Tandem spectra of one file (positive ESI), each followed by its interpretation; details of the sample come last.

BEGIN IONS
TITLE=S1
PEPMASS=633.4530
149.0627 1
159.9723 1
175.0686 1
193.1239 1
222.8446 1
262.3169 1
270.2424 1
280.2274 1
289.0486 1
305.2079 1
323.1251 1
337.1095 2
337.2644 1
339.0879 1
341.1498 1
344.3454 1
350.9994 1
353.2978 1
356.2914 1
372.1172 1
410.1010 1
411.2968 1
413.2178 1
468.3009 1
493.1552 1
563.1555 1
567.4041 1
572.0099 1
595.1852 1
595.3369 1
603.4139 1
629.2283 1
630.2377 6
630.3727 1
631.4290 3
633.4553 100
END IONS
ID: Ion formula probably C32H66NaO10+. Another ion of the same compound would help confirm this. tR 301 s.

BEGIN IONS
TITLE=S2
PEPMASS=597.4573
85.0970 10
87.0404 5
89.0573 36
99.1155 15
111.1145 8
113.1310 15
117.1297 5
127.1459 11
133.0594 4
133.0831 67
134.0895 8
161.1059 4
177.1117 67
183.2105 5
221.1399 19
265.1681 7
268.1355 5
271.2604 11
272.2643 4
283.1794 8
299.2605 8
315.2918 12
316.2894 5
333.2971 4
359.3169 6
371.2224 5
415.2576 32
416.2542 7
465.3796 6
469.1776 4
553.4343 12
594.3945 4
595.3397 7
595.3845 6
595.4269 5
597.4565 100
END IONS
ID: Ion C31H65O10+, likely [M+H]+ of C31H64O10; structure open. tR 292 s.

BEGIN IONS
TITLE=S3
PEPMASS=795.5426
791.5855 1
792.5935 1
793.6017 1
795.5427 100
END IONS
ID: Ion formula probably C39H80NaO14+. Another ion of the same compound would help confirm this. tR 290 s.

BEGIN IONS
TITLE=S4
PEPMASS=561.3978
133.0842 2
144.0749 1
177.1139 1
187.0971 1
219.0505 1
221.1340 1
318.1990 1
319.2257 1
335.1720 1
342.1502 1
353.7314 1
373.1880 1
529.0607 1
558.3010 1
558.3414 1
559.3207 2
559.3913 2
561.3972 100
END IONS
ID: Ion formula probably C28H58NaO9+. This scan alone may not settle the call. tR 283 s.

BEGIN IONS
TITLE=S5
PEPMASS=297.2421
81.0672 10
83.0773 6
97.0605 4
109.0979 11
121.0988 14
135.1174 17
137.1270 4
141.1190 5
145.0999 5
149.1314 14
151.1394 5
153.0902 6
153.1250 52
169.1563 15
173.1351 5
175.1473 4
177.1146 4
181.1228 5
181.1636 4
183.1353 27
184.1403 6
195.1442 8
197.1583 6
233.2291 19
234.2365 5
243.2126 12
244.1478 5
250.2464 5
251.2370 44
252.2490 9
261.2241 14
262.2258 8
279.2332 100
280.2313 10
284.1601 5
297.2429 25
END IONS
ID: Ion C18H33O3+, likely [M+H]+ of C18H32O3; structure open. Confidence 0.82. tR 284 s.
Peak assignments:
135.1174 C10H15+ (C8H18O3 lost)
145.0999 C11H13+ (C7H20O3 lost)
149.1314 C11H17+ (C7H16O3 lost)
153.0902 C9H13O2+ (C9H20O lost)
169.1563 C11H21O+ (C7H12O2 lost)
181.1228 C11H17O2+ (C7H16O lost)
183.1353 C11H19O2+ (C7H14O lost)
251.2370 C17H31O+ (CH2O2 lost)
279.2332 C18H31O2+ (H2O lost)
297.2429 precursor

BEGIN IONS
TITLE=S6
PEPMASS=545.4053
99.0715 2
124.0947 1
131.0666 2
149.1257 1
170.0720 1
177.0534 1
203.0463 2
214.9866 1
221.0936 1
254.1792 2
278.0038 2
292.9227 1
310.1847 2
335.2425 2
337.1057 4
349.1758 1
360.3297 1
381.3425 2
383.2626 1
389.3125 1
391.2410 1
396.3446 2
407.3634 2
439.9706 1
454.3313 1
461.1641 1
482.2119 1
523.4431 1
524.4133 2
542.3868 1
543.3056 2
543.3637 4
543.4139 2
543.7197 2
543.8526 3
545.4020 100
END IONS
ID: Ion formula probably C28H58NaO8+. Another ion of the same compound would help confirm this. tR 299 s.

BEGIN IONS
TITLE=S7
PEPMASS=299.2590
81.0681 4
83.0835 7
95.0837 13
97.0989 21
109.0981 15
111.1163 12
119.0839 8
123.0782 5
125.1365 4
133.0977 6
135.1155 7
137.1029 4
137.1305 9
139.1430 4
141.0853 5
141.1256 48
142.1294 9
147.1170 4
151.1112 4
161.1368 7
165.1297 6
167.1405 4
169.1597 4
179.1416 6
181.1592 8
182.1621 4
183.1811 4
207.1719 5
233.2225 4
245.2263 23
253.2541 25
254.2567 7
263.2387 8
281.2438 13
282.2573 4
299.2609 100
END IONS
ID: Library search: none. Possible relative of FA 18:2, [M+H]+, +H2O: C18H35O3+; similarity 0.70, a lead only. Formula candidates: C18H35O3+ (score 0.86, explains 64%). If C18H35O3+: fragments: 281.2438 C18H33O2+, 253.2541 C17H33O+, 245.2263 C18H29+, 181.1592 C12H21O+, 169.1597 C11H21O+, 167.1405 C11H19O+, 151.1112 C10H15O+, 147.1170 C11H15+, 141.1256 C9H17O+, 137.1305 C10H17+, 135.1155 C10H15+, 123.0782 C8H11O+, 119.0839 C9H11+, 111.1163 C8H15+, 95.0837 C7H11+, 83.0835 C6H11+, 81.0681 C6H9+. Losses from the precursor: 2 H2O to 263.2387, CH2O2 to 253.2541, 3 H2O to 245.2263. tR 293 s.

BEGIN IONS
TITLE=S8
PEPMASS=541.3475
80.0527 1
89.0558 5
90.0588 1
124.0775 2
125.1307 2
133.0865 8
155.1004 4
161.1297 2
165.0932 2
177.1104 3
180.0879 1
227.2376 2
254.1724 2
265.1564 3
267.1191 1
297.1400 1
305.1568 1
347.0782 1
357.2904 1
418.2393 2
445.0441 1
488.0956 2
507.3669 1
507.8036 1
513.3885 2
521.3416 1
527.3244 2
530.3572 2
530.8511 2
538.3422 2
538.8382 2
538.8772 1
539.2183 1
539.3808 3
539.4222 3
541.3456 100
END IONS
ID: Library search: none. Formula: undetermined. Losses from the precursor: HF to 521.3416. By mass alone: 125.1307 C9H17+. tR 286 s.

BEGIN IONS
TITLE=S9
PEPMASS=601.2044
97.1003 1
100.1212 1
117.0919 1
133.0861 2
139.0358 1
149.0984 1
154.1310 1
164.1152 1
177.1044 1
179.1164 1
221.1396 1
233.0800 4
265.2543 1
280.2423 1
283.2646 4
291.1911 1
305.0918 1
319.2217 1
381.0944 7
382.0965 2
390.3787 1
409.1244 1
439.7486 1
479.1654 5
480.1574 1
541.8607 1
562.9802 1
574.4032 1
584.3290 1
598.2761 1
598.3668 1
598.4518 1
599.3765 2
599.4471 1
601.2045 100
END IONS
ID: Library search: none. Formula: undetermined. By mass alone: 117.0919 C6H13O2+, 97.1003 C7H13+. tR 286 s.

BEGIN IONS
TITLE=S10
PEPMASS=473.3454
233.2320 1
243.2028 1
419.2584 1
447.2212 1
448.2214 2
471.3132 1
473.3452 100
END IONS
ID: Ion formula probably C26H49O7+. This scan alone may not settle the call. tR 284 s.

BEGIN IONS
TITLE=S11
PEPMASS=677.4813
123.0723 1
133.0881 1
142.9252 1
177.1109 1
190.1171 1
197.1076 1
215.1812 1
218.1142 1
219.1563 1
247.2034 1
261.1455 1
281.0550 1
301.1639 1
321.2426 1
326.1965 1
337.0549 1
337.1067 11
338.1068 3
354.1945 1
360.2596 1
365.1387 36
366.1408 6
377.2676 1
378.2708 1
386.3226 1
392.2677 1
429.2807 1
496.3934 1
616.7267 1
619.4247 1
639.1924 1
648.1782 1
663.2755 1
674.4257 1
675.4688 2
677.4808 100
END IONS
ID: Ion C34H70NaO11+, likely [M+Na]+ of C34H70O11; structure open. Another ion of the same compound would help confirm this. Confidence 0.80. tR 298 s.

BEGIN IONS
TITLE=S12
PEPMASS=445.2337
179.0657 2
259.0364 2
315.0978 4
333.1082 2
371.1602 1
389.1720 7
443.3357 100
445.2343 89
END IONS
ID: Ion formula probably C20H39NaO7P+. tR 296 s.

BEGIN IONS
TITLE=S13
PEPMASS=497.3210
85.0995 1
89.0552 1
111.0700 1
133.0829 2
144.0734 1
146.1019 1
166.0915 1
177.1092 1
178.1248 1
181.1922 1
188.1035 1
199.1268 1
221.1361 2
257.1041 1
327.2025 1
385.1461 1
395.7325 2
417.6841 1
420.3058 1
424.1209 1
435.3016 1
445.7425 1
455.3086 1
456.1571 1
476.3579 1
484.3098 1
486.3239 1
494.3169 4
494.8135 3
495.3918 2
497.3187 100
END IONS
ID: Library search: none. Formula: undetermined. Losses from the precursor: C2H2O to 455.3086. By mass alone: 85.0995 C6H13+. tR 286 s.

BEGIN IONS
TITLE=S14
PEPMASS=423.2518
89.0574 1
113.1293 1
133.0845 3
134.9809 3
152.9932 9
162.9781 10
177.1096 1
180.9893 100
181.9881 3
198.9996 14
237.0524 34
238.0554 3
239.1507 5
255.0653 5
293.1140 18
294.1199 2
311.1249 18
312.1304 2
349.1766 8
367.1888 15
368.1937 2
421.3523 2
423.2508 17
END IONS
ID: Likely dibutyl 2-dibutoxyphosphorylbutanedioate, CCCCOC(=O)CC(C(=O)OCCCC)P(=O)(OCCCC)OCCCC (C20H39O7P, [M+H]+). Confidence 0.76. tR 297 s.
Peak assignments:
152.9932 C3H6O5P+
162.9781 C4H4O5P+
180.9893 C4H6O6P+
237.0524 C8H14O6P+ (C12H26O lost)
293.1140 C12H22O6P+ (C8H18O lost)
311.1249 C12H24O7P+ (C8H16 lost)
349.1766 C16H30O6P+ (C4H10O lost)
367.1888 C16H32O7P+ (C4H8 lost)
423.2508 precursor
Candidates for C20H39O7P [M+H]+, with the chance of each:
0.76 dibutyl 2-dibutoxyphosphorylbutanedioate, CCCCOC(=O)CC(C(=O)OCCCC)P(=O)(OCCCC)OCCCC
0.24 other

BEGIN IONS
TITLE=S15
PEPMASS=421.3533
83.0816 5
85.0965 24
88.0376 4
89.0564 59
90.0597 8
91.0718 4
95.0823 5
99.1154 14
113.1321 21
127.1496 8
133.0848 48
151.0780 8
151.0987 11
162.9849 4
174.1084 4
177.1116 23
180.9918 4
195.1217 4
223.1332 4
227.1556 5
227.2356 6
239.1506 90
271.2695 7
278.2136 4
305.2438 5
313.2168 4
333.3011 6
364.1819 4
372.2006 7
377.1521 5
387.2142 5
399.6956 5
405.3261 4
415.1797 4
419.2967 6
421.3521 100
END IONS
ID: Ion formula C23H49O6+; adduct and structure open. This scan alone may not settle the call. tR 294 s.

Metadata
Source: Homo sapiens
MS platform: maXis
Material: feces
Clinical group: healthy
Dataset: DrugMetabolism
